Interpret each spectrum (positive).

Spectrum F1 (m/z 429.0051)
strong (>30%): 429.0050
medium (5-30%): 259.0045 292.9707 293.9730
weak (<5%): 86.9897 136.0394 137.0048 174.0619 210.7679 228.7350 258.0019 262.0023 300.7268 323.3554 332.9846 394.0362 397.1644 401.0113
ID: Ion C20H12Cl2N3O2S+, likely [M+H]+ of C20H11Cl2N3O2S; structure open. Class: Quinolines and derivatives. What was isolated is the M+1 isotope of that ion. Estimated probability 0.88. Elutes at 4.1 min.

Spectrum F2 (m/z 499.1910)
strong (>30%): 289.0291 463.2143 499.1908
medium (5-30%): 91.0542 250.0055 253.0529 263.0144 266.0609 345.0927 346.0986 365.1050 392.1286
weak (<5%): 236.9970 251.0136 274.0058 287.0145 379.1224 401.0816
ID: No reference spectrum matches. Formula: undetermined. Precursor loses HCl to 463.2143. By mass alone: 91.0542 C7H7+. Elutes at 4.2 min.

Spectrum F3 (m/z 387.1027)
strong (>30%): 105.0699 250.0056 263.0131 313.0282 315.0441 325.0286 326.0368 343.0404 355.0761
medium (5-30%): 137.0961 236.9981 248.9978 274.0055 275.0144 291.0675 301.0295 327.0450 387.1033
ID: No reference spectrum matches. Formula candidates: C21H21Cl2N2O+ (100% of fragment height). Precursor loses CH4O to 355.0761. By mass alone: 137.0961 C9H13O+, 105.0699 C8H9+. Elutes at 4.2 min.

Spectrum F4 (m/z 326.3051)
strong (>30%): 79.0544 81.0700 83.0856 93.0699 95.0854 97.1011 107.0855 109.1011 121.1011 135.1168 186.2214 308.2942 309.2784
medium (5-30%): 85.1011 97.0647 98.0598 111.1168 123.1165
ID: A weak lead: NAE 18:1, C20H39NO2, [M+H]+. Estimated probability 0.52. Elutes at 4.2 min.
Peak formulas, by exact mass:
  79.0544: C6H7+
  81.0700: C6H9+
  83.0856: C6H11+
  85.1011: C6H13+
  93.0699: C7H9+
  95.0854: C7H11+
  97.0647: C6H9O+
  97.1011: C7H13+
  98.0598: C5H8NO+
  107.0855: C8H11+
  109.1011: C8H13+
  111.1168: C8H15+
  121.1011: C9H13+
  123.1165: C9H15+
  135.1168: C10H15+
  186.2214: C12H28N+
  308.2942: C20H38NO+ loss of H2O
  309.2784: C20H37O2+ loss of NH3

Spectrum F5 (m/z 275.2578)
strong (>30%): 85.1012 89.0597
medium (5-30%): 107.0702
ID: Tentatively 2-(2-dodecoxyethoxy)ethanol, CCCCCCCCCCCCOCCOCCO or a related isomer (C16H34O3, [M+H]+). Class: Organooxygen compounds. Estimated probability 0.52. Elutes at 4.1 min.
Structure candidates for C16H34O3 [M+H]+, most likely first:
  2-(2-dodecoxyethoxy)ethanol, CCCCCCCCCCCCOCCOCCO: 0.44
  none of these: 0.56
Peak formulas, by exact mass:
  85.1012: C6H13+
  107.0702: C4H11O3+

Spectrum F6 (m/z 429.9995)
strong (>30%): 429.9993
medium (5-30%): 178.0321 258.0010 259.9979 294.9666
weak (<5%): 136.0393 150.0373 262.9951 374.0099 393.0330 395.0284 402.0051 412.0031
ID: Tentative composition C20H12Cl2N3O2S+. What was isolated is the M+2 isotope of that ion. Elutes at 4.1 min.

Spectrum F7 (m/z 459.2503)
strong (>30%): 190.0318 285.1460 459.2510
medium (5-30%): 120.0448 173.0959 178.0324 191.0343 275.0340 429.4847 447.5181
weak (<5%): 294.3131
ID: Tentative composition C28H36NaO4+. This ion alone may not settle the call. Estimated probability 0.76. Elutes at 4.3 min.
Peak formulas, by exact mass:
  173.0959: C12H13O+
  191.0343: C10H7O4+
  285.1460: C16H22NaO3+
  459.2510: C28H36NaO4+ (precursor)

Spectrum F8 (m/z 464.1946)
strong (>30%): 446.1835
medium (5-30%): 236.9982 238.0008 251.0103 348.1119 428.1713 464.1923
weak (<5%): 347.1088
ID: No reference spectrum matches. Formula candidates: C23H31ClN3O5+ (85% of fragment height). Precursor loses H2O to 446.1835. Elutes at 4.2 min.

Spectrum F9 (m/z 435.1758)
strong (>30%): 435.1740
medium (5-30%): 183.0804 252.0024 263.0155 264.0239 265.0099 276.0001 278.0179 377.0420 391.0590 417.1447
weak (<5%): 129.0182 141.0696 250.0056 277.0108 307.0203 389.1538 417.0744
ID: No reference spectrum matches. Formula: undetermined. By mass alone: 141.0696 C11H9+. Elutes at 4.1 min.

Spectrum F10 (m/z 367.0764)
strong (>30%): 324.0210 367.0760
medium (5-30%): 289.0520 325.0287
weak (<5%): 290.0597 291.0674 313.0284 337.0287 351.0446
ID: Tentative composition C21H17Cl2N2+. Estimated probability 0.54. Elutes at 4.1 min.
Peak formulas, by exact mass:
  289.0520: C18H10ClN2+ loss of C3H7Cl
  324.0210: C18H10Cl2N2+•
  325.0287: C18H11Cl2N2+ loss of C3H6
  351.0446: C20H13Cl2N2+ loss of CH4
  367.0760: C21H17Cl2N2+ (precursor)

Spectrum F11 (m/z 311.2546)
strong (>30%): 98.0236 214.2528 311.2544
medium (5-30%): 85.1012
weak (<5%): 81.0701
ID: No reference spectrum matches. Formula: undetermined. By mass alone: 98.0236 C4H4NO2+, 85.1012 C6H13+. Elutes at 4.2 min.

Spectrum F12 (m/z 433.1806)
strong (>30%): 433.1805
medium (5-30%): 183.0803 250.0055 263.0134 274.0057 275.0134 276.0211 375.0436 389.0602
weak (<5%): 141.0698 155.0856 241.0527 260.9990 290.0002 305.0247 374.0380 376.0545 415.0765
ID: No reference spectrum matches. Formula candidates: C24H31Cl2N2O+ (67% of fragment height). By mass alone: 155.0856 C12H11+, 141.0698 C11H9+. Elutes at 4.1 min.

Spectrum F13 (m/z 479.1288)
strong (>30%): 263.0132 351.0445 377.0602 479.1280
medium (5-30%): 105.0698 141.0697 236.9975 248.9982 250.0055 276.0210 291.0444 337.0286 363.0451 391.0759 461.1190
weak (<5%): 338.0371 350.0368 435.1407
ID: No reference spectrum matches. Formula: undetermined. Precursor loses H2O to 461.1190. By mass alone: 141.0697 C11H9+, 105.0698 C8H9+. Elutes at 4.3 min.

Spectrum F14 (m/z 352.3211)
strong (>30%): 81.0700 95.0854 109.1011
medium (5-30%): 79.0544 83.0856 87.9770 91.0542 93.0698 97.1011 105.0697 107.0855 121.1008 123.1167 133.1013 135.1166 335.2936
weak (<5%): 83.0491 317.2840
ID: Ion C22H42NO2+, likely [M+NH4]+ of C22H38O2; structure open. Estimated probability 0.75. Elutes at 4.3 min.
Peak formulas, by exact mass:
  79.0544: C6H7+
  81.0700: C6H9+
  83.0491: C5H7O+
  83.0856: C6H11+
  91.0542: C7H7+
  93.0698: C7H9+
  95.0854: C7H11+
  97.1011: C7H13+
  105.0697: C8H9+
  107.0855: C8H11+
  109.1011: C8H13+
  121.1008: C9H13+
  123.1167: C9H15+
  133.1013: C10H13+
  135.1166: C10H15+
  317.2840: C22H37O+ loss of H2O + NH3
  335.2936: C22H39O2+ loss of NH3

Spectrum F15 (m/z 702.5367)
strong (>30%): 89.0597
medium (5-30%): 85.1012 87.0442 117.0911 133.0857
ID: Tentatively CCCCCCCCCCCCCOCCOCCOCCOCCOCCOCCOCCOCCOCCOCCOCCO or a related isomer (C35H72O12, [M+NH4]+). Estimated probability 0.51. Elutes at 4.1 min.
Structure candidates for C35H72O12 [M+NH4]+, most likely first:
  CCCCCCCCCCCCCOCCOCCOCCOCCOCCOCCOCCOCCOCCOCCOCCO: 0.28
  CC(C)CCCCCCCCCCOCCOCCOCCOCCOCCOCCOCCOCCOCCOCCOCCO: 0.04
  none of these: 0.68
Peak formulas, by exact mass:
  85.1012: C6H13+
  87.0442: C4H7O2+
  89.0597: C4H9O2+
  117.0911: C6H13O2+
  133.0857: C6H13O3+

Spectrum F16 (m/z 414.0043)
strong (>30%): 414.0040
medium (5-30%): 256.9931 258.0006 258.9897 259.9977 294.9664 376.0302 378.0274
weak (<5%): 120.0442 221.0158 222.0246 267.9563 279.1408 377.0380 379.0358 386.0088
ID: Tentative composition C20H12Cl2N3OS+. What was isolated is the M+2 isotope of that ion. Elutes at 4.1 min.

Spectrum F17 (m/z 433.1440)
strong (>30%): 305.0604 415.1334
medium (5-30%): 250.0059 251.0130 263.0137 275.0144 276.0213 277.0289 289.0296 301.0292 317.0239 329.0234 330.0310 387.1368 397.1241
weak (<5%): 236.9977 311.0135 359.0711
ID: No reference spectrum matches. Formula candidates: C21H23ClFN4O3+ (97% of fragment height); C20H23FN4O4P+ (97% of fragment height). Precursor loses H2O to 415.1334, CH2O2 to 387.1368. Elutes at 4.2 min.

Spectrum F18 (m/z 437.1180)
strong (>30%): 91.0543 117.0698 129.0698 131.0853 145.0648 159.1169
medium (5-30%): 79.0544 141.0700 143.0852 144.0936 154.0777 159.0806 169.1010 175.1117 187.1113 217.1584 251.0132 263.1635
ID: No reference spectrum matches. Formula candidates: C19H21N2O10+ (95% of fragment height). By mass alone: 169.1010 C13H13+, 159.1169 C12H15+, 143.0852 C11H11+, 141.0700 C11H9+, 131.0853 C10H11+, 129.0698 C10H9+, 117.0698 C9H9+, 91.0543 C7H7+, 79.0544 C6H7+. Elutes at 4.1 min.

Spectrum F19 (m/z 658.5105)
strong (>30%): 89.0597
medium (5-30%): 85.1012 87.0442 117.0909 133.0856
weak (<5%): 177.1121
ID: Tentatively C13-Alcohol-10-ethoxylate, CCCCCCCCCCCCCOCCOCCOCCOCCOCCOCCOCCOCCOCCOCCO or a related isomer (C33H68O11, [M+NH4]+). Class: Organooxygen compounds. Estimated probability 0.52. Elutes at 4.1 min.
Structure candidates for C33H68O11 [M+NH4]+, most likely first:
  C13-Alcohol-10-ethoxylate, CCCCCCCCCCCCCOCCOCCOCCOCCOCCOCCOCCOCCOCCOCCO: 0.23
  CC(C)CCCCCCCCCCOCCOCCOCCOCCOCCOCCOCCOCCOCCOCCO: 0.05
  none of these: 0.72
Peak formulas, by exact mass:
  85.1012: C6H13+
  87.0442: C4H7O2+
  89.0597: C4H9O2+
  117.0909: C6H13O2+
  133.0856: C6H13O3+
  177.1121: C8H17O4+

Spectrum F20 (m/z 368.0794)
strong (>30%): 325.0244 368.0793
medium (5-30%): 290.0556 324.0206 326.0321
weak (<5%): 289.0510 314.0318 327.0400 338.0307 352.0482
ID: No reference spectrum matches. Formula candidates: C19H15ClN3O3+ (88% of fragment height). Precursor loses C3H6 to 326.0321. Elutes at 4.2 min.

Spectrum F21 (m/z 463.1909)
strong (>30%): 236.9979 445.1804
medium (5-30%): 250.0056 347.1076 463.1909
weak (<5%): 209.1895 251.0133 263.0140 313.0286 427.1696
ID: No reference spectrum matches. Formula candidates: C19H31N2O11+ (90% of fragment height). The first would be C19H30N2O11 as [M+H]+. Under C19H31N2O11+: assigned ions: 445.1804 C19H29N2O10+, 427.1696 C19H27N2O9+, 347.1076 C13H19N2O9+, 236.9979 C5H5N2O9+. Precursor loses H2O to 445.1804. Elutes at 4.2 min.

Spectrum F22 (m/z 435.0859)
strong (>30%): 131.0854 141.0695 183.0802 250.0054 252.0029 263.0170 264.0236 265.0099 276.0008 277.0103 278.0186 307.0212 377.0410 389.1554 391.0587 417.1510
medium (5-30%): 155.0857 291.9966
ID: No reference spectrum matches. Formula: undetermined. By mass alone: 155.0857 C12H11+, 141.0695 C11H9+, 131.0854 C10H11+. Elutes at 4.1 min.

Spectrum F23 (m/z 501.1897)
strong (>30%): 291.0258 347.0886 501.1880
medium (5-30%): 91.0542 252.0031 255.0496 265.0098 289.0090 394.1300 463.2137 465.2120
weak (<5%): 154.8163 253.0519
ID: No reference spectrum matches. Formula: undetermined. Precursor loses HCl to 465.2120. By mass alone: 91.0542 C7H7+. Elutes at 4.2 min.

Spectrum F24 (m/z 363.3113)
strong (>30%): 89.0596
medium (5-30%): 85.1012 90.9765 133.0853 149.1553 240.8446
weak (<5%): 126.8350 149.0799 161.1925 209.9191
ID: Tentatively 3,6,9,12-Tetraoxatetracosan-1-ol, CCCCCCCCCCCCOCCOCCOCCOCCO or a related isomer (C20H42O5, [M+H]+). Class: Organooxygen compounds. Estimated probability 0.57. Elutes at 4.0 min.
Structure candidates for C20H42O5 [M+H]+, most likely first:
  3,6,9,12-Tetraoxatetracosan-1-ol, CCCCCCCCCCCCOCCOCCOCCOCCO: 0.38
  none of these: 0.62
Peak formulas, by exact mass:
  85.1012: C6H13+
  149.0799: C6H13O4+

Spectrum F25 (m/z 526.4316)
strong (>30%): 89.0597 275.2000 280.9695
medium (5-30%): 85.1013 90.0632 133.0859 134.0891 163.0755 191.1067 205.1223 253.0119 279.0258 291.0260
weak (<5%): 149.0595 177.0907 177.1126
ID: Ion C27H60NO8+, likely [M+NH4]+ of C27H56O8; structure open. Class: Organooxygen compounds. A better scan would help confirm this. Estimated probability 0.92. Elutes at 4.2 min.
Structure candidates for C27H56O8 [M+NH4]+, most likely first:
  CCCCCCCCCCCCCOCCOCCOCCOCCOCCOCCOCCO: 0.17
  CCCCCCCCCCCC(C)OCCOCCOCCOCCOCCOCCOCCO (in silico): 0.09
  none of these: 0.74
Peak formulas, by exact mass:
  85.1013: C6H13+
  163.0755: C10H11O2+
  191.1067: C12H15O2+
  205.1223: C13H17O2+
  275.2000: C18H27O2+

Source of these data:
Source: Pseudomonas
Mass spectrometer: Q Exactive
Study design: Bioactivity-guided fractionation of a crude Pseudomonas extract. The extract was separated by solid-phase extraction steps and numbered fractions, which were analysed by LC-MS/MS.
Method: collision energy 40
Fraction: 21
Title: Fractions Pseudomonas
